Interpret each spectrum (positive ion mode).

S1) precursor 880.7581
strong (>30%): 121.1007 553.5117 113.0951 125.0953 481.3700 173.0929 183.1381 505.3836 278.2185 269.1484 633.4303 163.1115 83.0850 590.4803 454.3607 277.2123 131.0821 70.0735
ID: Low-mass fragments fit 121.1007 C9H13+, 83.0850 C6H11+. Retention 11.8 min.

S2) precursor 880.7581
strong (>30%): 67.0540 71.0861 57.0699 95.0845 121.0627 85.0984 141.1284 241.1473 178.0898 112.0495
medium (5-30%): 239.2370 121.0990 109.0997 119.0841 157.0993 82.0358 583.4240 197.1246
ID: Low-mass fragments fit 71.0861 C5H11+, 67.0540 C5H7+, 57.0699 C4H9+. Retention 11.8 min.

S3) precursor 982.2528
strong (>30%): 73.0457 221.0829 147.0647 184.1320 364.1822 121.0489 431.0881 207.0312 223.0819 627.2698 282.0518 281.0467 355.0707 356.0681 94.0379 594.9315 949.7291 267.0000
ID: Likely siloxane background ion. A better scan would help confirm this. Confidence 0.93. Retention 11.8 min.

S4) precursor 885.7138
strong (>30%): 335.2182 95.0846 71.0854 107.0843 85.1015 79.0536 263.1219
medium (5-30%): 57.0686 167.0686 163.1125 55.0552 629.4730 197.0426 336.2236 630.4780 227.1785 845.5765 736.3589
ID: Low-mass fragments fit 163.1125 C11H15O+, 95.0846 C7H11+, 85.1015 C6H13+, 79.0536 C6H7+, 71.0854 C5H11+. Retention 11.8 min.

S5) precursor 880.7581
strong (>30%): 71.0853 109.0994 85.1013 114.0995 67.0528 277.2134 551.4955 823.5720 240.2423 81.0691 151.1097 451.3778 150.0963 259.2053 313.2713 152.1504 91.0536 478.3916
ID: Low-mass fragments fit 91.0536 C7H7+, 85.1013 C6H13+, 81.0691 C6H9+, 71.0853 C5H11+. Commonly read as 91.0536 (benzyl or tropylium), though other structures fit. Retention 11.8 min.

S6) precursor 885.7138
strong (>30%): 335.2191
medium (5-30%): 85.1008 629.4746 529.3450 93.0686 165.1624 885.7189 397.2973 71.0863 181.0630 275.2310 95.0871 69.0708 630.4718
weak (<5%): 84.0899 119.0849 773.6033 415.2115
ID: Low-mass fragments fit 85.1008 C6H13+, 71.0863 C5H11+. Retention 11.8 min.

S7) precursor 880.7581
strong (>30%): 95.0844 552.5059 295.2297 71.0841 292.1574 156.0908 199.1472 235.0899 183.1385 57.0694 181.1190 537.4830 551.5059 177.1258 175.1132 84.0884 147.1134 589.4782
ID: Low-mass fragments fit 57.0694 C4H9+. Retention 11.8 min.

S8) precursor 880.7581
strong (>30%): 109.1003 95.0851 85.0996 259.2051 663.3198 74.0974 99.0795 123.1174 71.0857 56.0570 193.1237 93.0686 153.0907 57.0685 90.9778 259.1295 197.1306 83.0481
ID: Tentative composition C53H102NO8+. This spectrum alone may not be enough to confirm it. Retention 11.8 min.

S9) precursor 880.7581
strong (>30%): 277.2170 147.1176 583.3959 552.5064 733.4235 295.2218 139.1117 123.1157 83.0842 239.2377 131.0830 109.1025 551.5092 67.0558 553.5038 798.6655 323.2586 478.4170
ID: Low-mass fragments fit 147.1176 C11H15+, 139.1117 C9H15O+. Retention 11.9 min.

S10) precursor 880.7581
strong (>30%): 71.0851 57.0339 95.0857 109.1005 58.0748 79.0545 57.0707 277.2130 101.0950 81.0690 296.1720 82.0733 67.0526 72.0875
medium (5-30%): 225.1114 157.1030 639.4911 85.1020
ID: Low-mass fragments fit 109.1005 C8H13+, 95.0857 C7H11+, 85.1020 C6H13+, 81.0690 C6H9+, 79.0545 C6H7+, 71.0851 C5H11+, 57.0707 C4H9+, 57.0339 C3H5O+. Retention 11.9 min.

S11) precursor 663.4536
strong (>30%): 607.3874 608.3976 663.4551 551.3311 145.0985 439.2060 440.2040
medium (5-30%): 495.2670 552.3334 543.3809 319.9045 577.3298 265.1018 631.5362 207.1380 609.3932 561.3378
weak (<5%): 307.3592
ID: Tentatively Tris(2,4-di-tert-butylphenyl)phosphate, CC(C)(C)c1ccc(OP(=O)(Oc2ccc(C(C)(C)C)cc2C(C)(C)C)Oc2ccc(C(C)(C)C)cc2C(C)(C)C)c(C(C)(C)C)c1 (C42H63O4P, [M+H]+). Confidence 0.57. Retention 11.9 min.
Assigned peaks: 265.1018 = C21H13+; 495.2670 = C30H40O4P+; 551.3311 = C34H48O4P+; 607.3874 = C38H56O4P+ (C4H8 lost); 608.3976 = C38H57O4P+•; 663.4551 = C42H64O4P+ (precursor)
Ranked candidates for C42H63O4P [M+H]+: 57% Tris(2,4-di-tert-butylphenyl)phosphate, CC(C)(C)c1ccc(OP(=O)(Oc2ccc(C(C)(C)C)cc2C(C)(C)C)Oc2ccc(C(C)(C)C)cc2C(C)(C)C)c(C(C)(C)C)c1; 43% not listed

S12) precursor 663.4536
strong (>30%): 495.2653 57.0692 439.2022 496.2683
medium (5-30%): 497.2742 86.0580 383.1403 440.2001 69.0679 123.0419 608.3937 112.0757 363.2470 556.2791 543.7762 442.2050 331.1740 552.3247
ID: Tentatively Tris(2,4-di-tert-butylphenyl)phosphate, CC(C)(C)c1ccc(OP(=O)(Oc2ccc(C(C)(C)C)cc2C(C)(C)C)Oc2ccc(C(C)(C)C)cc2C(C)(C)C)c(C(C)(C)C)c1 or a related isomer (C42H63O4P, [M+H]+). Likely class: Organic phosphoric acids and derivatives. Confidence 0.57. Retention 11.9 min.
Assigned peaks: 57.0692 = C4H9+; 383.1403 = C22H24O4P+; 439.2022 = C26H32O4P+; 495.2653 = C30H40O4P+
Ranked candidates for C42H63O4P [M+H]+: 10% Tris(2,4-di-tert-butylphenyl)phosphate, CC(C)(C)c1ccc(OP(=O)(Oc2ccc(C(C)(C)C)cc2C(C)(C)C)Oc2ccc(C(C)(C)C)cc2C(C)(C)C)c(C(C)(C)C)c1; 4% tris[2-(2,4,4-trimethylpentan-2-yl)phenyl] phosphate, CC(C)(C)CC(C)(C)c1ccccc1OP(=O)(Oc1ccccc1C(C)(C)CC(C)(C)C)Oc1ccccc1C(C)(C)CC(C)(C)C; 86% not listed

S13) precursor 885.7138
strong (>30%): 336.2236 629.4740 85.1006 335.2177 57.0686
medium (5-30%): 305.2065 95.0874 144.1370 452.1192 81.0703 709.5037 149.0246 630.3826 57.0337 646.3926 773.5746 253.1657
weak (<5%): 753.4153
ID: Low-mass fragments fit 85.1006 C6H13+, 81.0703 C6H9+, 57.0337 C3H5O+. Retention 11.9 min.

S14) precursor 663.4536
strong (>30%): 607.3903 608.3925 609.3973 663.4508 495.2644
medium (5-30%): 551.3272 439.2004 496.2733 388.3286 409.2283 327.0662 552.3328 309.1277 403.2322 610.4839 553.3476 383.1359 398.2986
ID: Tentatively Tris(2,4-di-tert-butylphenyl)phosphate, CC(C)(C)c1ccc(OP(=O)(Oc2ccc(C(C)(C)C)cc2C(C)(C)C)Oc2ccc(C(C)(C)C)cc2C(C)(C)C)c(C(C)(C)C)c1 or a related isomer (C42H63O4P, [M+H]+). A better scan would help confirm this. Confidence 0.53. Retention 11.9 min.
Assigned peaks: 309.1277 = C23H17O+; 495.2644 = C30H40O4P+; 496.2733 = C30H41O4P+•; 551.3272 = C34H48O4P+; 607.3903 = C38H56O4P+ (C4H8 lost); 663.4508 = C42H64O4P+ (precursor)
Ranked candidates for C42H63O4P [M+H]+: 9% Tris(2,4-di-tert-butylphenyl)phosphate, CC(C)(C)c1ccc(OP(=O)(Oc2ccc(C(C)(C)C)cc2C(C)(C)C)Oc2ccc(C(C)(C)C)cc2C(C)(C)C)c(C(C)(C)C)c1; 4% tris[2-(2,4,4-trimethylpentan-2-yl)phenyl] phosphate, CC(C)(C)CC(C)(C)c1ccccc1OP(=O)(Oc1ccccc1C(C)(C)CC(C)(C)C)Oc1ccccc1C(C)(C)CC(C)(C)C; 87% not listed

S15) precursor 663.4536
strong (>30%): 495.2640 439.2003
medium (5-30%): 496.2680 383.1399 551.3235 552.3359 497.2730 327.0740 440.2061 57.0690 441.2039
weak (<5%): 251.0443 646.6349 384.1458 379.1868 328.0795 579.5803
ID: Likely Tris(2,4-di-tert-butylphenyl)phosphate, CC(C)(C)c1ccc(OP(=O)(Oc2ccc(C(C)(C)C)cc2C(C)(C)C)Oc2ccc(C(C)(C)C)cc2C(C)(C)C)c(C(C)(C)C)c1 (C42H63O4P, [M+H]+). Likely class: Organic phosphoric acids and derivatives. Confidence 0.82. Retention 11.9 min.
Assigned peaks: 57.0690 = C4H9+ from *C(C)(C)C; 383.1399 = C22H24O4P+; 495.2640 = C30H40O4P+
Ranked candidates for C42H63O4P [M+H]+: 82% Tris(2,4-di-tert-butylphenyl)phosphate, CC(C)(C)c1ccc(OP(=O)(Oc2ccc(C(C)(C)C)cc2C(C)(C)C)Oc2ccc(C(C)(C)C)cc2C(C)(C)C)c(C(C)(C)C)c1; 18% not listed

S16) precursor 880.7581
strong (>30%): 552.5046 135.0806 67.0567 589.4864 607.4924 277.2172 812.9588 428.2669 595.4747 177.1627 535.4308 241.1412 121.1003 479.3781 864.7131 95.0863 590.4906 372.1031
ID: Low-mass fragments fit 135.0806 C9H11O+, 121.1003 C9H13+, 95.0863 C7H11+. Retention 11.9 min.

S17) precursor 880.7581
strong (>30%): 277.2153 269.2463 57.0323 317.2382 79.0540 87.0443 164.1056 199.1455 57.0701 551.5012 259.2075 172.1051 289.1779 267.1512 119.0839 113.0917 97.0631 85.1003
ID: Low-mass fragments fit 87.0443 C4H7O2+, 85.1003 C6H13+, 79.0540 C6H7+, 57.0701 C4H9+. Retention 11.9 min.

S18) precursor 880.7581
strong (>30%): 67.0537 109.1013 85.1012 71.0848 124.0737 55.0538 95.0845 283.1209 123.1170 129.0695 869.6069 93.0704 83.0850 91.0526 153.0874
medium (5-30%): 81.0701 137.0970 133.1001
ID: Tentative composition C53H102NO8+. This spectrum alone may not be enough to confirm it. Confidence 0.51. Retention 11.9 min.
Assigned peaks: 55.0538 = C4H7+; 67.0537 = C5H7+; 71.0848 = C5H11+; 81.0701 = C6H9+; 83.0850 = C6H11+; 85.1012 = C6H13+; 93.0704 = C7H9+; 109.1013 = C8H13+; 123.1170 = C9H15+; 129.0695 = C10H9+; 137.0970 = C9H13O+

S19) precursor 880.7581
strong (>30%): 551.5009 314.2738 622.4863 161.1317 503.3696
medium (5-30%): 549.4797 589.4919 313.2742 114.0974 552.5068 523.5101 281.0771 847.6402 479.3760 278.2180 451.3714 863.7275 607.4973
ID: Mass differences fit NH3 to 863.7275. Low-mass fragments fit 161.1317 C12H17+. Retention 11.9 min.

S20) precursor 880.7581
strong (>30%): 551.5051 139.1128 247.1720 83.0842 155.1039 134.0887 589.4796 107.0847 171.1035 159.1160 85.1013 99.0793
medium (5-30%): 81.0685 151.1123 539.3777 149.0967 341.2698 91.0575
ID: Low-mass fragments fit 159.1160 C12H15+, 151.1123 C10H15O+, 149.0967 C10H13O+, 107.0847 C8H11+, 85.1013 C6H13+. Retention 11.9 min.

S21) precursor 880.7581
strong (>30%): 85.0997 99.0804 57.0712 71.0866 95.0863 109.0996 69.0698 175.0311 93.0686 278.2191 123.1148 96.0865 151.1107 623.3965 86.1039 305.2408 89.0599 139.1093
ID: Low-mass fragments fit 95.0863 C7H11+, 89.0599 C4H9O2+, 69.0698 C5H9+. Commonly read as 89.0599 (polyethylene glycol unit), though other structures fit. Retention 11.9 min.

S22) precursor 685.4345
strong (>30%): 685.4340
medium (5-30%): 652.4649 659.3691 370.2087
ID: The ion is C42H63NaO4P+. Another ion of the same compound would help confirm this. Retention 11.9 min.

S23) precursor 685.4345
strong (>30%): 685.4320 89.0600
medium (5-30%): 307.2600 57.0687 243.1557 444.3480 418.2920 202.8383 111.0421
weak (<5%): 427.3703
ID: The ion is C42H63NaO4P+. Another ion of the same compound would help confirm this. Retention 11.9 min.

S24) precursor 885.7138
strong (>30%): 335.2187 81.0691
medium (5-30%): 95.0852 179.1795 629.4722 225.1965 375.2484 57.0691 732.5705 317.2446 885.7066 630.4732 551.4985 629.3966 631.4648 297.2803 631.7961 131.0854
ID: Low-mass fragments fit 131.0854 C10H11+, 95.0852 C7H11+, 81.0691 C6H9+, 57.0691 C4H9+. Retention 11.9 min.

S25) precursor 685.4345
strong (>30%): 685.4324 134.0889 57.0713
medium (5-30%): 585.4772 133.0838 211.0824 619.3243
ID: The ion is C42H63NaO4P+. Another ion of the same compound would help confirm this. Retention 11.9 min.

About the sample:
Organism: Tunicata
Instrument: 6545 Q-TOF LC/MS
Preparation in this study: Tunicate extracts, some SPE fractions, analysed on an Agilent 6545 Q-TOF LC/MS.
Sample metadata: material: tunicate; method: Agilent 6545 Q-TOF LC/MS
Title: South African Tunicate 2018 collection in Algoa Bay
